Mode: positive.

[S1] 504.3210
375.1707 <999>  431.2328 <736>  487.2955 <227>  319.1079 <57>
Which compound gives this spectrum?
Ion formula probably C29H47NO4P+. RT 5.9 min.
Ranked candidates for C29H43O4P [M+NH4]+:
- CC(C)(C)c1cc2c(c(C(C)(C)C)c1)OP(=O)(O)Oc1c(cc(C(C)(C)C)cc1C(C)(C)C)C2 (0.47)
- none of these (0.53)
Peaks:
- 487.2955: C29H44O4P+ (loss of NH3)
- 431.2328: C25H36O4P+ (loss of C4H11N)
- 375.1707: C21H28O4P+ (loss of C8H19N)
- 319.1079: C17H20O4P+ (loss of C12H27N)

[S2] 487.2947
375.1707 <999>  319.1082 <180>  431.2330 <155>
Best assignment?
[M+H]+ of C29H43O4P; best candidate, uncertain: CC(C)(C)c1cc2c(c(C(C)(C)C)c1)OP(=O)(O)Oc1c(cc(C(C)(C)C)cc1C(C)(C)C)C2. Class: Organic phosphoric acids and derivatives. RT 5.9 min.
Ranked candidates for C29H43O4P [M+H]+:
- CC(C)(C)c1cc2c(c(C(C)(C)C)c1)OP(=O)(O)Oc1c(cc(C(C)(C)C)cc1C(C)(C)C)C2 (0.54)
- CC(C)(C)c1ccc2c(C(C)(C)C)c1Cc1c(C(C)(C)C)ccc(c1C(C)(C)C)OP(=O)(O)O2 (0.04)
- COP1(=O)Oc2c(cc(C(C)(C)C)cc2C(C)(C)C)-c2cc(C(C)(C)C)cc(C(C)(C)C)c2O1 (0.04)
- CC(C)(C)c1cc2c(c(C(C)(C)C)c1)Cc1c(cc(C(C)(C)C)cc1C(C)(C)C)OP(=O)(O)O2 (0.04)
- none of these (0.34)
Peaks:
- 431.2330: C25H36O4P+ (loss of C4H8)
- 375.1707: C21H28O4P+ (loss of C8H16)
- 319.1082: C17H20O4P+ (loss of C12H24)

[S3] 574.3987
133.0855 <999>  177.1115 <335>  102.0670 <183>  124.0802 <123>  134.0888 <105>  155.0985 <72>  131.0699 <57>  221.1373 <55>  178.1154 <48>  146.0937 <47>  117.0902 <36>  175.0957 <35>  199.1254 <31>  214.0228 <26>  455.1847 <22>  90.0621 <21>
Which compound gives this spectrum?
By mass alone: 133.0855 C6H13O3+, 131.0699 C6H11O3+. Possible markers: 133.0855 (polyethylene glycol unit). Formula: undetermined. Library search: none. RT 6.0 min.

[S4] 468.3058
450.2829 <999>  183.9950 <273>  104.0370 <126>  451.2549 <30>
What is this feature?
Composition C22H47NO7P+; not identified further. This scan alone may not settle the call. Much of the strong signal is not assigned to this ion. RT 6.2 min.

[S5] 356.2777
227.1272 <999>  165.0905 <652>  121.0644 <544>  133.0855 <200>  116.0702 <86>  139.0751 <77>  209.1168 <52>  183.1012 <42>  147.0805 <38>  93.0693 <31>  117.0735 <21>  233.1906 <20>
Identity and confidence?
[M+NH4]+ of C20H34O4; best candidate, uncertain: CC(C)(C)CC(C)(C)c1ccc(OCCOCCOCCO)cc1. Class: Benzene and substituted derivatives. RT 6.3 min.
Ranked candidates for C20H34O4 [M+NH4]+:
- CC(C)(C)CC(C)(C)c1ccc(OCCOCCOCCO)cc1 (0.65)
- CCCCCC(C)(C)c1ccc(OCCOCCOCCO)cc1 (0.06)
- none of these (0.29)
Peaks:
- 227.1272: C12H19O4+ (loss of C8H19N)
- 183.1012: C10H15O3+ (loss of C10H23NO)
- 165.0905: C10H13O2+ (loss of C10H25NO2)
- 139.0751: C8H11O2+
- 121.0644: C8H9O+

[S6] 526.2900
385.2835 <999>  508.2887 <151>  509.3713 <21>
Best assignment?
Composition C27H45NO7P+; not identified further. This scan alone may not settle the call. RT 6.5 min.

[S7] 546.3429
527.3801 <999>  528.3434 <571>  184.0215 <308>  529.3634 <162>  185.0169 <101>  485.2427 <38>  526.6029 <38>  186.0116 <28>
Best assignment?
Ion formula probably C28H51NO7P+. The selected precursor is its M+2 isotope peak. RT 6.6 min.

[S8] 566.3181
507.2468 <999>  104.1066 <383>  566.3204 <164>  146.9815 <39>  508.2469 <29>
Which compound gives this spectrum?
Likely the lipid LPC 20:4 (C28H50NO7P, [M+Na]+). RT 6.6 min.
Peaks:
- 566.3204: C28H50NNaO7P+ precursor
- 507.2468: C25H41NaO7P+ (loss of C3H9N)
- 104.1066: C5H14NO+

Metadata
Instrument: LTQ Velos ETD
Method: LC-MS/MS lipidomics positive mode
Run type: pooled QC
Dataset: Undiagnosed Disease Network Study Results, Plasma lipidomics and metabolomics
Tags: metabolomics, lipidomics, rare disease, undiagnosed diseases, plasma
